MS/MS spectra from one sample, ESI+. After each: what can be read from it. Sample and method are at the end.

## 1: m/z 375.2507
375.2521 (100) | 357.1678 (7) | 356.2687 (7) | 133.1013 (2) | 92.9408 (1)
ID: Ion formula probably C21H36NaO4+. This scan alone may not settle the call. tR 4.1 min.

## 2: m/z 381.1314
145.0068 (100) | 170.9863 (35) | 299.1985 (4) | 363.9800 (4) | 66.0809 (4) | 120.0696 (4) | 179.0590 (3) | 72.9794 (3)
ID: Ion formula probably C22H21O6+. This scan alone may not settle the call. Much of the strong signal is not assigned to this ion. tR 4.2 min.

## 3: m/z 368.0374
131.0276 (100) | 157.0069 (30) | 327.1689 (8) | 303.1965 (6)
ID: Likely 5'-hydroxymethyl-5'-desmethylmeloxicam, CN1C(C(=O)Nc2ncc(CO)s2)=C(O)c2ccccc2S1(=O)=O (C14H13N3O5S2, [M+H]+). (p = 0.70). tR 4.0 min.
Peaks:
  131.0276 = C4H7N2OS+ from *Nc1ncc(CO)s1
  157.0069 = C5H5N2O2S+ from *C(=O)Nc1ncc(CO)s1
Possible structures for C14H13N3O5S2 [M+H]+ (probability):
  5'-hydroxymethyl-5'-desmethylmeloxicam, CN1C(C(=O)Nc2ncc(CO)s2)=C(O)c2ccccc2S1(=O)=O (0.70)
  Cc1cnc(N(O)C(=O)C2=C(O)c3ccccc3S(=O)(=O)N2C)s1 (0.04)
  something else (0.26)

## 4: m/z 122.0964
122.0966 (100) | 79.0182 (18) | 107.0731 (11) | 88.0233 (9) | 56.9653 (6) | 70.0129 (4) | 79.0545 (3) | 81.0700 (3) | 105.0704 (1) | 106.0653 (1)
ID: Ion C8H12N+, likely [M+H]+ of C8H11N; structure open. tR 4.1 min.

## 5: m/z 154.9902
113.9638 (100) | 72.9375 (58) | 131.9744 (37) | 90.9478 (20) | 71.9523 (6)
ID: Reads as inorganic or metal-containing ion. (p = 0.80). tR 4.1 min.

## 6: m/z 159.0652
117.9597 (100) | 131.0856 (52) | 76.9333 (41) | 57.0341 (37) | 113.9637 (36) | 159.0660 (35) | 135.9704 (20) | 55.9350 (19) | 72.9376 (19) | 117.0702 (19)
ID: Ion formula probably C7H11O4+. This scan alone may not settle the call. tR 3.9 min.

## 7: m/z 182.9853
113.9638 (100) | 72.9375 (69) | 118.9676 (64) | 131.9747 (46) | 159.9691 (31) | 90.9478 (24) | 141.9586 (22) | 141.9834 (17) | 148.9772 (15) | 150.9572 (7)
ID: Reads as inorganic or metal-containing ion. (p = 0.80). tR 4.2 min.

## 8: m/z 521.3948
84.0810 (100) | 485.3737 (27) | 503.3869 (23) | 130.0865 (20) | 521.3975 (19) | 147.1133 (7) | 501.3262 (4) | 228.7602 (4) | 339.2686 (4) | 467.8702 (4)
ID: Likely CC(CCC(=O)NCCCCC(N)C(=O)O)C1CCC2C3CCC4CC(O)CCC4(C)C3CC(O)C12C or a close isomer (C30H52N2O5, [M+H]+). (p = 0.89). tR 4.1 min.
Peaks:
  84.0810 = C5H10N+
  130.0865 = C6H12NO2+
  147.1133 = C6H15N2O2+
  485.3737 = C30H49N2O3+
  503.3869 = C30H51N2O4+
  521.3975 = C30H53N2O5+ (precursor)
Possible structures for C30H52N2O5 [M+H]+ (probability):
  Lys-CDCA, CC(CCC(=O)NC(CCCCN)C(=O)O)C1CCC2C3C(O)CC4CC(O)CCC4(C)C3CCC12C (0.05)
  CC(CCC(=O)NCCCCC(N)C(=O)O)C1CCC2C3C(O)CC4CC(O)CCC4(C)C3CCC12C (in silico) (0.04)
  CC(CCC(=O)NCCCCC(N)C(=O)O)C1CCC2C3CCC4CC(O)CCC4(C)C3CC(O)C12C (0.04)
  CC(CCC(=O)NCCCCC(N)C(=O)O)C1CCC2C3CC(O)C4CC(O)CCC4(C)C3CCC12C (in silico) (0.04)
  something else (0.83)

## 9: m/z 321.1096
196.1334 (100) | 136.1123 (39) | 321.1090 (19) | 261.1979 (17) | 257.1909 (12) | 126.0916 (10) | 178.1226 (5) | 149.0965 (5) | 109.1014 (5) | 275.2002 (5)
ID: Ion formula probably C18H18NaO4+. This scan alone may not settle the call. Much of the strong signal is not assigned to this ion. tR 4.3 min.

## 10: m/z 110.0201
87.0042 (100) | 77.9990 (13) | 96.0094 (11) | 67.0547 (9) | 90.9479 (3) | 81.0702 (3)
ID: Probably not a sample metabolite as such: magnesium adduct ion, MgC2H4N3O+. This scan alone may not settle the call. (p = 0.90). tR 3.9 min.

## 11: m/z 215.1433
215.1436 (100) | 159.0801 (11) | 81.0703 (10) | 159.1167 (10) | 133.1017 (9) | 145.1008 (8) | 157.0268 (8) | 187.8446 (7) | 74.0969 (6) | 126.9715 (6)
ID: Ion formula probably C15H19O+. (p = 0.87). tR 4.3 min.
Peaks:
  81.0703 = C6H9+
  133.1017 = C10H13+
  145.1008 = C11H13+
  159.0801 = C11H11O+
  159.1167 = C12H15+
  215.1436 = C15H19O+ (precursor)
Possible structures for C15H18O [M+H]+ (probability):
  3-ethenyltricyclo[6.4.1.01,5]trideca-6,10-dien-13-one, C=CC1CC2C=CC3CC=CCC2(C1)C3=O (0.05)
  CC1(C)CC(=O)c2cc3c(cc21)CCCC3 (0.04)
  8-methyltricyclo[7.4.1.01,5]tetradeca-6,10,12-trien-14-one, CC1C=CC2CCCC23C=CC=CC1C3=O (0.04)
  something else (0.87)

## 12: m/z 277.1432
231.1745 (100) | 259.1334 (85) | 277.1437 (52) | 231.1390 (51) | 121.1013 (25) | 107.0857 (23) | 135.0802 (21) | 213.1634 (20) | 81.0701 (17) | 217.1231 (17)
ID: Composition C16H21O4+; not identified further. (p = 0.99). tR 3.9 min.
Peaks:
  81.0701 = C6H9+
  107.0857 = C8H11+
  121.1013 = C9H13+
  135.0802 = C9H11O+
  217.1231 = C14H17O2+
  231.1390 = C15H19O2+
  259.1334 = C16H19O3+
  277.1437 = C16H21O4+ (precursor)
Possible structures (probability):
  CC(=CCC1=C(C)C(=O)C(C)=C(C)C1=O)CCC(=O)O as [M+H]+ (0.10)
  Cc1c(C)c(O)c(C=CC2(C)CCC(=O)O2)c(C)c1O as [M+H]+ (0.05)
  Tocopheronic acid, CC1=C(C)C(=O)C(CCC(C)(O)CCC(=O)O)=C(C)C1=O as [M+H-H2O]+ (0.04)
  something else (0.81)

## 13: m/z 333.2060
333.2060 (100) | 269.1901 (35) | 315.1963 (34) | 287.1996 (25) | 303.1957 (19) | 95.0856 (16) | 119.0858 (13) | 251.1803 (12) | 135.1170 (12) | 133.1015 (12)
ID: Ion C20H29O4+, likely [M+H]+ of C20H28O4; structure open. (p = 0.88). tR 4.0 min.
Peaks:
  95.0856 = C7H11+
  119.0858 = C9H11+
  133.1015 = C10H13+
  135.1170 = C10H15+
  251.1803 = C19H23+
  269.1901 = C19H25O+
  303.1957 = C19H27O3+
  315.1963 = C20H27O3+
  333.2060 = C20H29O4+ (precursor)

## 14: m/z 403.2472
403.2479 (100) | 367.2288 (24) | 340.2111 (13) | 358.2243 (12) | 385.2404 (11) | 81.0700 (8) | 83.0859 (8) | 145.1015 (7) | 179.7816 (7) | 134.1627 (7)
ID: Ion formula probably C24H35O5+. tR 3.9 min.

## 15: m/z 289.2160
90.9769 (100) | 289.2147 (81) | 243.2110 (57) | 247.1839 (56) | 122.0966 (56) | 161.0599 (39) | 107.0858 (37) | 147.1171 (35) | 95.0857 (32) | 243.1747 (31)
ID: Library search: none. No confident formula. Precursor loses CH2O2 to 243.2110, C2H6O to 243.1747. Small ions: 147.1171 C11H15+, 107.0858 C8H11+, 95.0857 C7H11+. tR 4.1 min.

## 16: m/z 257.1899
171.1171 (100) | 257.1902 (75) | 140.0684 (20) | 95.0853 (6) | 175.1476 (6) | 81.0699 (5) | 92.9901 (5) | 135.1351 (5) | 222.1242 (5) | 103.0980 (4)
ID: Composition C18H25O+; not identified further. This scan alone may not settle the call. (p = 0.96). tR 4.2 min.
Peaks:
  81.0699 = C6H9+
  95.0853 = C7H11+
  171.1171 = C13H15+
  175.1476 = C13H19+
  257.1902 = C18H25O+ (precursor)

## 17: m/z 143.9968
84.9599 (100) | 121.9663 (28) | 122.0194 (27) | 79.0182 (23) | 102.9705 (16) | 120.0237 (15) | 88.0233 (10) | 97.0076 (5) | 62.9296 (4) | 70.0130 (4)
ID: Reads as inorganic or metal-containing ion. This scan alone may not settle the call. (p = 0.78). tR 4.1 min.

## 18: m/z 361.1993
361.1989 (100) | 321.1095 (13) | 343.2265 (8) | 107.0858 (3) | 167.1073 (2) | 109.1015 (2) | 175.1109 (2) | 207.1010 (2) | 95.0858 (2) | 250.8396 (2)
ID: Ion formula probably C19H30NaO5+. This scan alone may not settle the call. tR 4.3 min.

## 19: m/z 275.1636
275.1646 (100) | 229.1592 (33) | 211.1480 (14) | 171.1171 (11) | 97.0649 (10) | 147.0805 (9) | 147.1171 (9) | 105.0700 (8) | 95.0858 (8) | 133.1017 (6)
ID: Tentatively CC12CCCC3(OC1=O)C2CC=C1CC(=O)CCC13C or a related isomer (C17H22O3, [M+H]+). (p = 0.50). tR 4.0 min.
Peaks:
  95.0858 = C7H11+
  97.0649 = C6H9O+
  105.0700 = C8H9+
  133.1017 = C10H13+
  147.0805 = C10H11O+
  147.1171 = C11H15+
  171.1171 = C13H15+
  211.1480 = C16H19+
  229.1592 = C16H21O+
  275.1646 = C17H23O3+ (precursor)
Possible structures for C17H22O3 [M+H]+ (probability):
  CC12CCCC3(OC1=O)C2CC=C1CC(=O)CCC13C (0.15)
  CC1(C(=O)O)CCCC2(C)C3=CC(=O)CCC3=CCC12 (0.07)
  CC12CCC(=O)C=C1CCC1C2=CCCC1(C)C(=O)O (0.06)
  CC1C(=O)CCC2(C)C1=CCC1(C(=O)O)CCCC=C21 (0.05)
  something else (0.67)

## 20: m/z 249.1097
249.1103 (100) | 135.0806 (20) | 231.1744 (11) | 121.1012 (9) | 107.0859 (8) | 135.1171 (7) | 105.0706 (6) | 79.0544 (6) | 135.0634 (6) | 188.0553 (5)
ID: Ion formula probably C12H18NaO4+. (p = 0.55). tR 3.9 min.
Peaks:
  79.0544 = C6H7+
  105.0706 = C8H9+
  107.0859 = C8H11+
  121.1012 = C9H13+
  135.0806 = C9H11O+
  135.1171 = C10H15+
  249.1103 = C12H18NaO4+ (precursor)
Possible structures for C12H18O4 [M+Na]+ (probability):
  COC(=O)C=C1CCCCC1(C)C(=O)OC (0.20)
  something else (0.80)

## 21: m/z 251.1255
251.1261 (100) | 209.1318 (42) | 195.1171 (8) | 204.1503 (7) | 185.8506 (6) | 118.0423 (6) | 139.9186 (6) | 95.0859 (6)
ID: Ion formula probably C12H20NaO4+. This scan alone may not settle the call. tR 4.1 min.

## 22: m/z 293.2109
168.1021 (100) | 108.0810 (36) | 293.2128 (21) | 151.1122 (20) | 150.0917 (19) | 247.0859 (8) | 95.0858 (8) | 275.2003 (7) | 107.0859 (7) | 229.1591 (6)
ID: Composition C18H29O3+; not identified further. Much of the strong signal is not assigned to this ion. tR 4.0 min.

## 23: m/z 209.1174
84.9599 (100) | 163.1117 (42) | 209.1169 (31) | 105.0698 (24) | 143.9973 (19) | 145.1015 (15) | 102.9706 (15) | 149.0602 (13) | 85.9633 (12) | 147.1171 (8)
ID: Composition C12H17O3+; not identified further. This scan alone may not settle the call. tR 4.2 min.

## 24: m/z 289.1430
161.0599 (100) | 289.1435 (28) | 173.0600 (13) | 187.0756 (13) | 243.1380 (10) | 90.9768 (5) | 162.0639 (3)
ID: Tentatively CC1(C(=O)O)CCCC2(C)c3ccc(O)cc3C(=O)CC12 (C17H20O4, [M+H]+). Class: Prenol lipids. (p = 0.66). tR 4.4 min.
Peaks:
  161.0599 = C10H9O2+
  173.0600 = C11H9O2+
  187.0756 = C12H11O2+
  243.1380 = C16H19O2+
  289.1435 = C17H21O4+ (precursor)
Possible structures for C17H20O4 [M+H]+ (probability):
  CC1(C(=O)O)CCCC2(C)c3ccc(O)cc3C(=O)CC12 (0.66)
  CC1(C(=O)O)CCCC2(C)c3cc(O)ccc3C(=O)CC12 (in silico) (0.03)
  something else (0.31)

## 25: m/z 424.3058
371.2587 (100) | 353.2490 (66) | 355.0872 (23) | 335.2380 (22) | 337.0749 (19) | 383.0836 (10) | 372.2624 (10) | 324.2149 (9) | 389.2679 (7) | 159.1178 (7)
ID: Tentatively 7-Ketodeoxycholic acid, CC(CCC(=O)O)C1CCC2C3C(=O)CC4CC(O)CCC4(C)C3CC(O)C12C (C24H38O5, [M+NH4]+). (p = 0.53). tR 4.3 min.
Peaks:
  159.1178 = C12H15+
  335.2380 = C24H31O+
  353.2490 = C24H33O2+
  371.2587 = C24H35O3+
  389.2679 = C24H37O4+
Possible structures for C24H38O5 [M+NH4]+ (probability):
  7-Ketodeoxycholic acid, CC(CCC(=O)O)C1CCC2C3C(=O)CC4CC(O)CCC4(C)C3CC(O)C12C (0.53)
  CC(CCC(=O)O)C1CCC2C3C(O)CC4CC(O)CCC4(C)C3C(=O)CC12C (0.04)
  something else (0.43)

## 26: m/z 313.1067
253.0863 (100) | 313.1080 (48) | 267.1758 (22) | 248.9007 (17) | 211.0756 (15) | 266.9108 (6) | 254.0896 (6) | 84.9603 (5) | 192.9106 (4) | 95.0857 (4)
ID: Ion formula probably C18H17O5+. This spectrum alone may not be enough to confirm it. (p = 0.58). tR 3.9 min.
Peaks:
  211.0756 = C14H11O2+
  253.0863 = C16H13O3+
  313.1080 = C18H17O5+ (precursor)

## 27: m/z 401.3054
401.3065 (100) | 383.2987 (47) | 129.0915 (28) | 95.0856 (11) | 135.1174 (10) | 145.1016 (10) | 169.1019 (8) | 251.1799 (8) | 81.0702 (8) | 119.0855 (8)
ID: Composition C26H41O3+; not identified further. (p = 0.94). tR 3.8 min.
Peaks:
  81.0702 = C6H9+
  95.0856 = C7H11+
  119.0855 = C9H11+
  129.0915 = C7H13O2+
  135.1174 = C10H15+
  145.1016 = C11H13+
  169.1019 = C13H13+
  401.3065 = C26H41O3+ (precursor)
Possible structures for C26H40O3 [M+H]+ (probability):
  CC(CCC(=O)O)C1CCC2C3CC=C4C(C)(C)C(=O)CCC4(C)C3CCC12C (0.13)
  CC(=O)C12CCCCC1CC1C3CC(C)C4(O)CC(=O)CCC4(C)C3CCC12C (0.06)
  3-hydroxy-24,25,26,27-tetranortirucall-7-ene-23(21)-lactone, CC1(C)C(O)CCC2(C)C3CCC4(C)C(C5COC(=O)C5)CCC4(C)C3=CCC12 (0.06)
  something else (0.75)

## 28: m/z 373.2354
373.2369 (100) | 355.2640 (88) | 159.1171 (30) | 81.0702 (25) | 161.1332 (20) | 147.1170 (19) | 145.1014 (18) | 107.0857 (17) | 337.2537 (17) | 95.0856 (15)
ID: Ion formula probably C21H34NaO4+. (p = 0.50). tR 4.3 min.
Peaks:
  81.0702 = C6H9+
  95.0856 = C7H11+
  107.0857 = C8H11+
  145.1014 = C11H13+
  147.1170 = C11H15+
  159.1171 = C12H15+
  161.1332 = C12H17+
  373.2369 = C21H34NaO4+ (precursor)
Possible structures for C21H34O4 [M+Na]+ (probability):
  Tetrahydrocorticosterone, CC12CC(O)C3C(CCC4CC(O)CCC43C)C1CCC2C(=O)CO (0.38)
  something else (0.62)

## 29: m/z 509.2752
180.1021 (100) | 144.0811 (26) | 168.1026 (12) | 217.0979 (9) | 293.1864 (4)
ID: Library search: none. Ranked ion formulas (unconfirmed): C28H37N4O5+ 0.11. Small ions: 168.1026 C9H14NO2+, 144.0811 C10H10N+. tR 3.9 min.

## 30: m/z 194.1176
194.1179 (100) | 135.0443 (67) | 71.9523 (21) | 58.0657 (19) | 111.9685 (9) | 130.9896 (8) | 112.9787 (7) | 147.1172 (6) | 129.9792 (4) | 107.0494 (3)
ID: Ion C11H16NO2+, likely [M]+ of C11H16NO2; structure open. (p = 0.81). tR 4.1 min.
Peaks:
  58.0657 = C3H8N+
  107.0494 = C7H7O+
  135.0443 = C8H7O2+
  194.1179 = C11H16NO2+ (precursor)
Possible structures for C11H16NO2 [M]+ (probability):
  (4-carboxyphenyl)methyl-trimethylazanium, C[N+](C)(C)Cc1ccc(C(=O)O)cc1 (0.48)
  (3-carboxyphenyl)methyl-trimethylazanium, C[N+](C)(C)Cc1cccc(C(=O)O)c1 (0.03)
  something else (0.49)

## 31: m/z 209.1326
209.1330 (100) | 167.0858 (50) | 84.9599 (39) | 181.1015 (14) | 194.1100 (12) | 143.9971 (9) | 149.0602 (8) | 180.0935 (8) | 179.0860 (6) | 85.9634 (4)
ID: Ion formula probably C16H17+. (p = 0.70). tR 4.1 min.
Peaks:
  167.0858 = C13H11+
  179.0860 = C14H11+
  180.0935 = C14H12+•
  181.1015 = C14H13+
  194.1100 = C15H14+•
  209.1330 = C16H17+ (precursor)

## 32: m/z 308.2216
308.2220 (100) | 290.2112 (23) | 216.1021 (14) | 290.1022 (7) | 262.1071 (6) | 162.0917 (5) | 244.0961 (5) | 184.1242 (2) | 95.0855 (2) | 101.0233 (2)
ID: Composition C18H30NO3+; not identified further. This scan alone may not settle the call. tR 4.0 min.

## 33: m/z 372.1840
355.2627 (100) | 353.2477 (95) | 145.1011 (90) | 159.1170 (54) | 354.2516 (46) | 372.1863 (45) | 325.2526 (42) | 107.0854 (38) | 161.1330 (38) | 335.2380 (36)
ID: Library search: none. No confident formula. Small ions: 161.1330 C12H17+, 159.1170 C12H15+, 145.1011 C11H13+, 107.0854 C8H11+. tR 4.1 min.

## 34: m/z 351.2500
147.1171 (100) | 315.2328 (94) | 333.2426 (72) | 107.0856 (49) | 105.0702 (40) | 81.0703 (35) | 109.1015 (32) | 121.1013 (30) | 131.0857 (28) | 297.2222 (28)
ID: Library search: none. No confident formula. Small ions: 147.1171 C11H15+, 131.0857 C10H11+, 121.1013 C9H13+, 109.1015 C8H13+, 107.0856 C8H11+, 105.0702 C8H9+, 81.0703 C6H9+. tR 4.3 min.

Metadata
Organism or sample type: Rattus norvegicus
Mass spectrometer: Q Exactive
Preparation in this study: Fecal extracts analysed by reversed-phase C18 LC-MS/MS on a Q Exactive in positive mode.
Sample: setting: chronic disruption of rhythms; material: feces; treatment: prebiotic diet
Title: ONR Primary - Rat - fecal
Tags: ONR, Stool, metabolomics, sleep, GNPS
